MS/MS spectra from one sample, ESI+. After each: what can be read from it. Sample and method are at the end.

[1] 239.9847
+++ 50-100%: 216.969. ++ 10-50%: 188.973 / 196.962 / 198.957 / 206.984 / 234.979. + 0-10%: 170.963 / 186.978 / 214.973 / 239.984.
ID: Reads as inorganic or metal-containing ion. Retention time: 0.6 min.

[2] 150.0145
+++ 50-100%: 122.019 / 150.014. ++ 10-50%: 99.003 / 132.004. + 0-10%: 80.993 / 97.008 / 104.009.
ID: Losses from the precursor: H2O to 132.004, CO to 122.019. No formula scored well. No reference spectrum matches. Retention time: 0.6 min.

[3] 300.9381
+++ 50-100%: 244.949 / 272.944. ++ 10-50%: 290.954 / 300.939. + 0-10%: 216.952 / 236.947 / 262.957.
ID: Reads as inorganic or metal-containing ion. Retention time: 0.6 min.

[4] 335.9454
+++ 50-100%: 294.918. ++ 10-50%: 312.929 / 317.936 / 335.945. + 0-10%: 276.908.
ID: Reads as inorganic or metal-containing ion. Retention time: 0.6 min.

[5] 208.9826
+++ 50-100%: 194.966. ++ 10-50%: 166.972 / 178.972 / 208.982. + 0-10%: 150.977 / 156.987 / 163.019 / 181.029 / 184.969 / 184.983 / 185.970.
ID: Reads as inorganic or metal-containing ion. Retention time: 0.7 min.

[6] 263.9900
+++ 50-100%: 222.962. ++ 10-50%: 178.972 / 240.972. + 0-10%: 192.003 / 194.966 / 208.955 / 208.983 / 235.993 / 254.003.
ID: Reads as inorganic or metal-containing ion. Retention time: 0.7 min.

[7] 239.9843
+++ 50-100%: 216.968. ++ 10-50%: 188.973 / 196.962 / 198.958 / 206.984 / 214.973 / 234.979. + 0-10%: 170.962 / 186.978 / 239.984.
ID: Reads as inorganic or metal-containing ion. Retention time: 3.5 min.

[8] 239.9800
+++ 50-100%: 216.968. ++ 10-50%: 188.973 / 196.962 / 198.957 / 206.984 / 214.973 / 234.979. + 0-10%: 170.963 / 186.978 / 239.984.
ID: Reads as inorganic or metal-containing ion. Retention time: 3.7 min.

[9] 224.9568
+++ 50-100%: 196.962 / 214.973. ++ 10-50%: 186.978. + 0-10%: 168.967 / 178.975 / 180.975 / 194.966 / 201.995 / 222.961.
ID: Reads as inorganic or metal-containing ion. Retention time: 4.0 min.

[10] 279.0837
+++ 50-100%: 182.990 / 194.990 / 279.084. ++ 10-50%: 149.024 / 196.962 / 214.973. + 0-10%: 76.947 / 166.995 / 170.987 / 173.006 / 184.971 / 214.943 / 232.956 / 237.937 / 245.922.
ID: Ranked ion formulas (unconfirmed): C18H15OS+ (score 0.25, explains 45%). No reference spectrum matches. Retention time: 4.5 min.

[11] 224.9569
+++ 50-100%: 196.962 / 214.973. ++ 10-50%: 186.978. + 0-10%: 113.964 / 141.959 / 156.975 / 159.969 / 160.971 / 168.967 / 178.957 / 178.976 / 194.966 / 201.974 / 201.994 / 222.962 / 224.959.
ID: Reads as inorganic or metal-containing ion. Retention time: 5.1 min.

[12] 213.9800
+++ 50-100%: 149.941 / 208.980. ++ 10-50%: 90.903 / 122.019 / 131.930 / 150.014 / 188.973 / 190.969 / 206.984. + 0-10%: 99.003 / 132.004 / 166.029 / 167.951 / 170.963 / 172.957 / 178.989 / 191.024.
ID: Reads as inorganic or metal-containing ion. Retention time: 5.1 min.

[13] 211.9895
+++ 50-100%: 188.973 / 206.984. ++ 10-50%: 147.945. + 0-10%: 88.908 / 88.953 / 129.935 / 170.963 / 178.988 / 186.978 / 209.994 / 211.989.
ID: Reads as inorganic or metal-containing ion. Retention time: 5.2 min.

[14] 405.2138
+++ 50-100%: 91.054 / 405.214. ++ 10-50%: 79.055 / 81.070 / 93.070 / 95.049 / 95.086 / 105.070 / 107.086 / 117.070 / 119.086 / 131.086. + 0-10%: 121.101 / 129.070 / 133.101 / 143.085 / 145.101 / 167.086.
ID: Ranked ion formulas (unconfirmed): C20H29N4O5+ (score 0.33, explains 98%); C19H33O9+ (score 0.30, explains 98%). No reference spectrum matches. Retention time: 5.8 min.

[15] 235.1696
+++ 50-100%: 235.169 [C15H23O2+ (precursor)]. ++ 10-50%: 179.107 [C11H15O2+ loss of C4H8]. + 0-10%: 84.037 / 88.100 / 123.043 [C7H7O2+ loss of C8H16] / 179.071 / 184.042 / 186.123 / 191.801 / 200.151 / 202.775 / 204.123.
ID: Ion C15H23O2+, likely [M+H]+ of C15H22O2; structure open. Retention time: 5.9 min.
Chance of each structure for C15H22O2 [M+H]+: butyl 4-tert-butylbenzoate, CCCCOC(=O)c1ccc(C(C)(C)C)cc1, p=0.11; butyl 4-(2-methylpropyl)benzoate, CCCCOC(=O)c1ccc(CC(C)C)cc1, p=0.05; butyl 3-tert-butylbenzoate, CCCCOC(=O)c1cccc(C(C)(C)C)c1, p=0.04; other, p=0.80

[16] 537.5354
+++ 50-100%: 282.279 [C18H36NO+]. ++ 10-50%: 281.295 [C18H37N2+] / 299.305 [C18H39N2O+]. + 0-10%: 537.536 [C34H69N2O2+ (precursor)].
ID: Tentatively N-[2-(hexadecanoylamino)ethyl]hexadecanamide, CCCCCCCCCCCCCCCC(=O)NCCNC(=O)CCCCCCCCCCCCCCC or a related isomer (C34H68N2O2, [M+H]+). Retention time: 6.0 min.
Chance of each structure for C34H68N2O2 [M+H]+: N-[2-(hexadecanoylamino)ethyl]hexadecanamide, CCCCCCCCCCCCCCCC(=O)NCCNC(=O)CCCCCCCCCCCCCCC, p=0.63; 2-hexyl-N-[2-(2-hexyldecanoylamino)ethyl]decanamide, CCCCCCCCC(CCCCCC)C(=O)NCCNC(=O)C(CCCCCC)CCCCCCCC, p=0.04; other, p=0.33

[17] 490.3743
+++ 50-100%: 104.107 [C5H14NO+] / 490.374 [C26H52NO7+ (precursor)]. ++ 10-50%: 132.102 [C6H14NO2+]. + 0-10%: 86.097.
ID: Likely LDGCC 16:0, CCCCCCCCCCCCCCCC(=O)OCC(O)COC(OCC[N+](C)(C)C)C(=O)[O-] or a close isomer (C26H51NO7, [M+H]+). Retention time: 6.0 min.
Chance of each structure for C26H51NO7 [M+H]+: LDGCC 16:0, CCCCCCCCCCCCCCCC(=O)OCC(O)COC(OCC[N+](C)(C)C)C(=O)[O-], p=0.84; other, p=0.16

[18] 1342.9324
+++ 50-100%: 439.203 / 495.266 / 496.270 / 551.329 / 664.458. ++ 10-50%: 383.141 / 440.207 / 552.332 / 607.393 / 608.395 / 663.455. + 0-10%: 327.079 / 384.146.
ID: Ion formula probably C84H130NO8P2+. This ion alone may not settle the call. Some main peaks are unassigned, so the spectrum may be mixed. Retention time: 6.3 min.

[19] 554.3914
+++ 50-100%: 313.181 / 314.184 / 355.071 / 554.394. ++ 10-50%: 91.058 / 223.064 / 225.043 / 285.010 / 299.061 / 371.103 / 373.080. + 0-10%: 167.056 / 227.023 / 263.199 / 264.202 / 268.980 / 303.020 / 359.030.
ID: Reads as siloxane background ion. Retention time: 6.4 min.

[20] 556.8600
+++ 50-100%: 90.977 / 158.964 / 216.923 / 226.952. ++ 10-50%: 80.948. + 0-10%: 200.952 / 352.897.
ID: Reads as inorganic or metal-containing ion. Retention time: 8.1 min.

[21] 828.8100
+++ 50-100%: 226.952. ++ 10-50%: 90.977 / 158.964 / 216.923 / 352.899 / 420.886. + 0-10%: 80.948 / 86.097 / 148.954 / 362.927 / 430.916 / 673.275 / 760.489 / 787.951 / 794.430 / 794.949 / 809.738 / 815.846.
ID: Reads as salt cluster ion (C11H11O22ClNa13+). Retention time: 8.1 min.

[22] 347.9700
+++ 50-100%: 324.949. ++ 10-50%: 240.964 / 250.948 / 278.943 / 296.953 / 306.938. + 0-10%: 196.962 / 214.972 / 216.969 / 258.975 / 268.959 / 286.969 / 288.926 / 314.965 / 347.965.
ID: Reads as inorganic or metal-containing ion. Retention time: 8.1 min.

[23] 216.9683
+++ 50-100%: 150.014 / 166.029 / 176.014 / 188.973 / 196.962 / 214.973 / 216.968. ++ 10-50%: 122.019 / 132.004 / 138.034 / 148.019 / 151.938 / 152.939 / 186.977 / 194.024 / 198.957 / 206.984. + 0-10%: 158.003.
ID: Reads as inorganic or metal-containing ion. A better scan would help confirm this. Retention time: 8.1 min.

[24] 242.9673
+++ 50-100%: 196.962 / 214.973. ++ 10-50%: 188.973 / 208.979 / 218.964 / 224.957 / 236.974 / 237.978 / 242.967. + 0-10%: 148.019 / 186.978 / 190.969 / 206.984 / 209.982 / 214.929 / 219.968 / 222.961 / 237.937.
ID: Reads as inorganic or metal-containing ion. Retention time: 8.2 min.

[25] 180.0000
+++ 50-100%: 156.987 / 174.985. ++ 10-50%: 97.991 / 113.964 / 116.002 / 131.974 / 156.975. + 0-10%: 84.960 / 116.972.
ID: Reads as inorganic or metal-containing ion. A better scan would help confirm this. Retention time: 8.3 min.

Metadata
Mass spectrometer: Q-Exactive
This injection: run type: blank
Study: Pseudonitzschia Metabolomes
